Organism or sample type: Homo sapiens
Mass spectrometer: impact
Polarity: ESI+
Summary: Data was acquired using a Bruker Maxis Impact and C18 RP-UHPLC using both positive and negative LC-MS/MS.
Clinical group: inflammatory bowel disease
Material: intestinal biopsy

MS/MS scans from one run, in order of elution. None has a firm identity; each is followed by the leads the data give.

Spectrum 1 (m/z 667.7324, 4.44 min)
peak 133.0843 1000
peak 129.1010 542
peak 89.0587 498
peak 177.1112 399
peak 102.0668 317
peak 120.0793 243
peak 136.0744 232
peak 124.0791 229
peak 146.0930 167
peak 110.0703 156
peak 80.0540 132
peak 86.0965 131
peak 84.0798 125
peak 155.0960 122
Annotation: Low-mass fragments fit 136.0744 C8H10NO+, 120.0793 C8H10N+, 110.0703 C5H8N3+, 89.0587 C4H9O2+, 84.0798 C5H10N+.

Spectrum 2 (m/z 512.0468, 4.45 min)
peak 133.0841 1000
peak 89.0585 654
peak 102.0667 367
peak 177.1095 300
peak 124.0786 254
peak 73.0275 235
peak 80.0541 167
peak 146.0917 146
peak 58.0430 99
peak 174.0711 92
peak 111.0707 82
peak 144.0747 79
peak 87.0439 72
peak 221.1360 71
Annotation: Low-mass fragments fit 144.0747 C5H10N3O2+, 89.0585 C4H9O2+, 73.0275 C3H5O2+.

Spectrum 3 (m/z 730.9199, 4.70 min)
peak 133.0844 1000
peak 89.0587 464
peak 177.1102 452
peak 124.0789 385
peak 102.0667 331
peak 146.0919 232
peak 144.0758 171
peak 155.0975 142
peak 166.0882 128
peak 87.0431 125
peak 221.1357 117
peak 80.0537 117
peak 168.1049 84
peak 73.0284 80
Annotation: Low-mass fragments fit 89.0587 C4H9O2+, 87.0431 C4H7O2+.

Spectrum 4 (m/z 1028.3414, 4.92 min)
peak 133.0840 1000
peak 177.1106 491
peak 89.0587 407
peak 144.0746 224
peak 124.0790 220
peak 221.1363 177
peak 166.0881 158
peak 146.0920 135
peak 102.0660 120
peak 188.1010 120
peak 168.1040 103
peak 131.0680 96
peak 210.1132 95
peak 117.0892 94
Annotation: Low-mass fragments fit 117.0892 C6H13O2+, 89.0587 C4H9O2+.

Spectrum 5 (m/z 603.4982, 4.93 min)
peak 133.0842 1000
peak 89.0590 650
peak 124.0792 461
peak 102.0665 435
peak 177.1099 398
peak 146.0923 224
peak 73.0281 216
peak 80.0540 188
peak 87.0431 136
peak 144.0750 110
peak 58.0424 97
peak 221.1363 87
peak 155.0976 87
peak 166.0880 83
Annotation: Low-mass fragments fit 144.0750 C5H10N3O2+, 89.0590 C4H9O2+, 87.0431 C4H7O2+.

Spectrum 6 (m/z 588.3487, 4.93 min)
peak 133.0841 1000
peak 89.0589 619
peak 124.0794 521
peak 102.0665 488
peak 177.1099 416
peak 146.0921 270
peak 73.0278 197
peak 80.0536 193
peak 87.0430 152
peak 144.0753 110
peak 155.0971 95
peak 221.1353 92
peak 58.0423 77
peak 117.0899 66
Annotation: Low-mass fragments fit 144.0753 C5H10N3O2+, 117.0899 C6H13O2+, 89.0589 C4H9O2+, 87.0430 C4H7O2+, 73.0278 C3H5O2+.

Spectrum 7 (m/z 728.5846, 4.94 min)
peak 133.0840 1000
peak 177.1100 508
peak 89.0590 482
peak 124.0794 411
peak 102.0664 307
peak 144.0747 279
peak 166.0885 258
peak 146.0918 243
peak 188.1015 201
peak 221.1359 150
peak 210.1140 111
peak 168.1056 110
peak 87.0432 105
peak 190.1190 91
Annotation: Low-mass fragments fit 144.0747 C5H10N3O2+, 89.0590 C4H9O2+, 87.0432 C4H7O2+.

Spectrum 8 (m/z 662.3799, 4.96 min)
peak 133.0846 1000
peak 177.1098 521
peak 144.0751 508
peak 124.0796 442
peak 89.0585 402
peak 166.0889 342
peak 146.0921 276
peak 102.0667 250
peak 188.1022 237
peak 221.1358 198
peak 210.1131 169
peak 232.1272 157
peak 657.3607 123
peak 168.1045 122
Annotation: Low-mass fragments fit 144.0751 C5H10N3O2+, 89.0585 C4H9O2+.

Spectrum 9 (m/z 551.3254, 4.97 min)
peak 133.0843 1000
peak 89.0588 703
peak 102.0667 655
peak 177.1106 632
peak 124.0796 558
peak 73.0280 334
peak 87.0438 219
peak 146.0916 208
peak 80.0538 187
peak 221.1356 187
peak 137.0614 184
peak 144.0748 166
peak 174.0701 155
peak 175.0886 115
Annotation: Low-mass fragments fit 144.0748 C5H10N3O2+, 89.0588 C4H9O2+, 73.0280 C3H5O2+.

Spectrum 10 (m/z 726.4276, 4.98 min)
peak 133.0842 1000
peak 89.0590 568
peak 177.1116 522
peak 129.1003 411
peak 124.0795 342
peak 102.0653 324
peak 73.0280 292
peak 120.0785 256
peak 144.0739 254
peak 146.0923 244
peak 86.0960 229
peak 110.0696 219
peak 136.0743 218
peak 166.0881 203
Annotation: Low-mass fragments fit 136.0743 C8H10NO+, 110.0696 C5H8N3+, 102.0653 C3H8N3O+, 89.0590 C4H9O2+, 73.0280 C3H5O2+.

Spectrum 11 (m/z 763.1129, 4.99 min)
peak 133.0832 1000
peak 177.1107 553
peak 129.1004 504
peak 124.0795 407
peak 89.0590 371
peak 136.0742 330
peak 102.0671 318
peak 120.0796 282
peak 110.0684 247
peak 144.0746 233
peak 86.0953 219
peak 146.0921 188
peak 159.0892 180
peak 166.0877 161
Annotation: Low-mass fragments fit 136.0742 C8H10NO+, 120.0796 C8H10N+, 89.0590 C4H9O2+, 86.0953 C5H12N+.

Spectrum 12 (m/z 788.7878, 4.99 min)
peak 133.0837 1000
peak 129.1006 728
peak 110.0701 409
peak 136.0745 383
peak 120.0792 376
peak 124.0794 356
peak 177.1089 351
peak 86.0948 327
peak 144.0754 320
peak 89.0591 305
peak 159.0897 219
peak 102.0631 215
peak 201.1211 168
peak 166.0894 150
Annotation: Low-mass fragments fit 159.0897 C10H11N2+, 144.0754 C5H10N3O2+, 136.0745 C8H10NO+, 120.0792 C8H10N+, 110.0701 C5H8N3+, 89.0591 C4H9O2+.

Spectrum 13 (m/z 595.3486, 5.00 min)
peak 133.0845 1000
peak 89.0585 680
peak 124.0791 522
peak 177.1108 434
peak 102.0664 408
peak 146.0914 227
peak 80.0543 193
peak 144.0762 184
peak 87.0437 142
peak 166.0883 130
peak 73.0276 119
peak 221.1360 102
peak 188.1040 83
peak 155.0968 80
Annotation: Low-mass fragments fit 89.0585 C4H9O2+, 73.0276 C3H5O2+.

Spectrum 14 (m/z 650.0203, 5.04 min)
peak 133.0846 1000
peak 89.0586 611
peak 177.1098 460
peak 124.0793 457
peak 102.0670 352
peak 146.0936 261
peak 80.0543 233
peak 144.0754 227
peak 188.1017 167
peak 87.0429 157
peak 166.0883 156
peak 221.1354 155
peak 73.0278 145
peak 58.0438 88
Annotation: Low-mass fragments fit 144.0754 C5H10N3O2+, 89.0586 C4H9O2+, 87.0429 C4H7O2+, 73.0278 C3H5O2+.

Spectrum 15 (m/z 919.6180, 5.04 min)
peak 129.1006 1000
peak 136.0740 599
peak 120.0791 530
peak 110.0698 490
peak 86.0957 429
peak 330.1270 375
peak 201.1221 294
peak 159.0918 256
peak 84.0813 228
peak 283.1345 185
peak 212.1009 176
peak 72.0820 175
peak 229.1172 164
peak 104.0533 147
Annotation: Low-mass fragments fit 136.0740 C8H10NO+, 120.0791 C8H10N+, 110.0698 C5H8N3+, 86.0957 C5H12N+.
